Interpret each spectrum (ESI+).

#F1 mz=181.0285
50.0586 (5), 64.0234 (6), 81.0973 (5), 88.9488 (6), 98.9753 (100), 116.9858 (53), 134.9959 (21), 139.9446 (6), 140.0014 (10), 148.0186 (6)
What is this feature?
Reads as inorganic or metal-containing ion. Observed at 17 s.

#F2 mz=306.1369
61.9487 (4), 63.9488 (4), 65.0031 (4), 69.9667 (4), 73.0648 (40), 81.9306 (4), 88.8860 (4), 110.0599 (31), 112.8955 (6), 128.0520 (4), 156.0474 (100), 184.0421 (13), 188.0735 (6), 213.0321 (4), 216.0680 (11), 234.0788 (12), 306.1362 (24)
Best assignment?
Tentative formulas, best first: C13H24NO5S+, score 0.70. Top candidate: [M+H]+ of C13H23NO5S. If C13H24NO5S+: fragments: 234.0788 C9H16NO4S+, 188.0735 C8H14NO2S+, 156.0474 C7H10NOS+, 128.0520 C6H10NS+, 110.0599 C6H8NO+, 73.0648 C4H9O+. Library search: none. Observed at 34 s.

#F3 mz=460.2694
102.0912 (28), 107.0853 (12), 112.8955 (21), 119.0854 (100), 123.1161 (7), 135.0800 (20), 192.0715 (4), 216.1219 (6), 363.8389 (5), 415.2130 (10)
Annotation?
Tentative composition C26H38NO6+. This scan alone may not settle the call. Observed at 35 s.
Fragment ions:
  102.0912: C5H12NO+
  107.0853: C8H11+
  119.0854: C9H11+
  123.1161: C9H15+
  135.0800: C9H11O+
  415.2130: C24H31O6+ loss of C2H7N

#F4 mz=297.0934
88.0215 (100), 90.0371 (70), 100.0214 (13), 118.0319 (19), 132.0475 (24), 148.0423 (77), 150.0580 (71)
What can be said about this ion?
Tentative formulas, best first: C10H21N2O4S2+, score 0.59. Top candidate: [M+H]+ of C10H20N2O4S2. If C10H21N2O4S2+: main product ions: 150.0580 C5H12NO2S+, 148.0423 C5H10NO2S+, 132.0475 C5H10NOS+, 118.0319 C4H8NOS+, 100.0214 C4H6NS+, 90.0371 C3H8NS+, 88.0215 C3H6NS+. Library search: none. Observed at 38 s.

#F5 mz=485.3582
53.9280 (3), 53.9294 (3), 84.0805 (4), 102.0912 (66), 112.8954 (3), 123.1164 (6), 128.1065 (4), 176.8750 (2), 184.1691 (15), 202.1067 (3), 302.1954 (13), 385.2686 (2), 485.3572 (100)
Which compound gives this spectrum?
[M+H]+ of C26H48N2O6, probably CC1(C)CC(OC(=O)CCC(=O)OC2CC(C)(C)N(CCO)C(C)(C)C2)CC(C)(C)N1CCO. Observed at 38 s.
Chance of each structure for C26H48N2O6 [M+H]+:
  0.70 CC1(C)CC(OC(=O)CCC(=O)OC2CC(C)(C)N(CCO)C(C)(C)C2)CC(C)(C)N1CCO
  0.04 CCON1C(C)(C)CC(OC(=O)CCC(=O)OC2CC(C)(C)N(OCC)C(C)(C)C2)CC1(C)C
  0.26 none of these
Fragment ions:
  84.0805: C5H10N+ tetrahydropyridinium (piperidine type)
  102.0912: C5H12NO+
  123.1164: C9H15+
  128.1065: C7H14NO+
  184.1691: C11H22NO+ from *C1CC(C)(C)N(CCO)C(C)(C)C1
  202.1067: C9H16NO4+
  302.1954: C15H28NO5+ from *OC(=O)CCC(=O)OC1CC(C)(C)N(CCO)C(C)(C)C1
  485.3572: C26H49N2O6+ (precursor)

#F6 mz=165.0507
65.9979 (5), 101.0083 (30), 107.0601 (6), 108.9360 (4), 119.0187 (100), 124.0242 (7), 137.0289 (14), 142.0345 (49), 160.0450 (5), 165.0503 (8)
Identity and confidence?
Likely magnesium adduct ion: MgC6H9N2O2+. Observed at 40 s.

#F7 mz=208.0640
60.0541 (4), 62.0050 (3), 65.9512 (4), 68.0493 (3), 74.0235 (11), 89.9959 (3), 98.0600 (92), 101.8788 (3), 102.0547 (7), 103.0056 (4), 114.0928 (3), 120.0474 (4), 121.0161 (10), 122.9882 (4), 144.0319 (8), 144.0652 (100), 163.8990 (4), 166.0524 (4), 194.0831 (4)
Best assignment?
[M+H]+ of C7H13NO4S; best candidate, uncertain: N-Acetylmethionine sulfoxide, CC(=O)NC(CCS(C)=O)C(=O)O. Class: Carboxylic acids and derivatives. Observed at 50 s.
Chance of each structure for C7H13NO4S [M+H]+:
  0.54 N-Acetylmethionine sulfoxide, CC(=O)NC(CCS(C)=O)C(=O)O
  0.46 none of these
Fragment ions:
  74.0235: C2H4NO2+
  98.0600: C5H8NO+
  102.0547: C4H8NO2+
  144.0652: C6H10NO3+ loss of CH4OS
  166.0524: C5H12NO3S+ loss of C2H2O

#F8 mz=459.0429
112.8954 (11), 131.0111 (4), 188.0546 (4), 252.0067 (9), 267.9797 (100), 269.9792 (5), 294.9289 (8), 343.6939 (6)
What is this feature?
Reads as inorganic or metal-containing ion. Observed at 51 s.

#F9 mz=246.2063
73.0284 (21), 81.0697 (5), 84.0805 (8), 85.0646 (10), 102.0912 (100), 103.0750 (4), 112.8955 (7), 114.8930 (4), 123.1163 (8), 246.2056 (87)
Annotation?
[M+H]+ of C13H27NO3, probably CC1(C)CC(OCCO)CC(C)(C)N1CCO. Observed at 71 s.
Chance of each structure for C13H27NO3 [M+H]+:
  0.71 CC1(C)CC(OCCO)CC(C)(C)N1CCO
  0.03 1,3-bis(2-hydroxyethyl)-2,2,6,6-tetramethylpiperidin-4-ol, CC1(C)CC(O)C(CCO)C(C)(C)N1CCO
  0.26 none of these
Fragment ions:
  73.0284: C3H5O2+
  81.0697: C6H9+
  84.0805: C5H10N+ tetrahydropyridinium (piperidine type)
  85.0646: C5H9O+
  102.0912: C5H12NO+
  123.1163: C9H15+
  246.2056: C13H28NO3+ (precursor)

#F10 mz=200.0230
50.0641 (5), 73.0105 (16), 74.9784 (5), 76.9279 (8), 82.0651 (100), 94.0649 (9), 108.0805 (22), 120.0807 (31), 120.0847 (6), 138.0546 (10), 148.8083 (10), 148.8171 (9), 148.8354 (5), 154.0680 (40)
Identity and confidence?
Small ions: 138.0546 C7H8NO2+. No formula scored well. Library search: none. Observed at 84 s.

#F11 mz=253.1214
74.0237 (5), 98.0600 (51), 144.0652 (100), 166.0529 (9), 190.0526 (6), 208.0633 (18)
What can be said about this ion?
Mass differences fit C2H7N to 208.0633. Tentative formulas, best first: C9H21N2O4S+, score 0.65. Top candidate: [M+H]+ of C9H20N2O4S. If C9H21N2O4S+: fragments: 208.0633 C7H14NO4S+, 190.0526 C7H12NO3S+, 166.0529 C5H12NO3S+, 144.0652 C6H10NO3+, 98.0600 C5H8NO+, 74.0237 C2H4NO2+. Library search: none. Observed at 90 s.

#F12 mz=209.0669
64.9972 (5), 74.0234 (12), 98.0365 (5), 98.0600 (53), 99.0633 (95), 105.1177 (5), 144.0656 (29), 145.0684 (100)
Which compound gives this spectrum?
Small ions: 144.0656 C6H10NO3+, 98.0600 C5H8NO+, 74.0234 C2H4NO2+. No formula scored well. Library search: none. Observed at 91 s.

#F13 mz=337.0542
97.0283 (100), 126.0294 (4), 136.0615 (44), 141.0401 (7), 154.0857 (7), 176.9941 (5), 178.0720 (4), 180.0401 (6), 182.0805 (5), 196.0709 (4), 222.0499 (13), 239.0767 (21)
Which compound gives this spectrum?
Mass differences fit H3PO4 to 239.0767. Small ions: 136.0615 C5H6N5+, 97.0283 C5H5O2+. No formula scored well. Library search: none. Observed at 91 s.

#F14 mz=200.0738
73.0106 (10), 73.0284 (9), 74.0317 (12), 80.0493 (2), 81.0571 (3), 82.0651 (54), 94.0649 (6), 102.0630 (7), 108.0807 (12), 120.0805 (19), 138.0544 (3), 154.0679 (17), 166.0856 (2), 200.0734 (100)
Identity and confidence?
Likely formula C9H13NO2S ([M+H]+, ion C9H14NO2S+). Observed at 92 s.
Fragment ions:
  73.0106: C3H5S+
  73.0284: C3H5O2+
  82.0651: C5H8N+
  94.0649: C6H8N+
  108.0807: C7H10N+ loss of C2H4O2S
  120.0805: C8H10N+ loss of CH4O2S
  138.0544: C7H8NO2+ loss of C2H6S
  154.0679: C8H12NS+ loss of CH2O2
  200.0734: C9H14NO2S+ (precursor)

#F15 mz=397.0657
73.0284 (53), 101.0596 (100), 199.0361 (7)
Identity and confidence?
Small ions: 101.0596 C5H9O2+, 73.0284 C3H5O2+. Tentative formulas, best first: C12H18N2O11P+, score 0.12. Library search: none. Observed at 92 s.

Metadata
Acquired on: Thermo Fusion
Material: metabolite standards
Method: positive ion mode
Run type: standard
Project: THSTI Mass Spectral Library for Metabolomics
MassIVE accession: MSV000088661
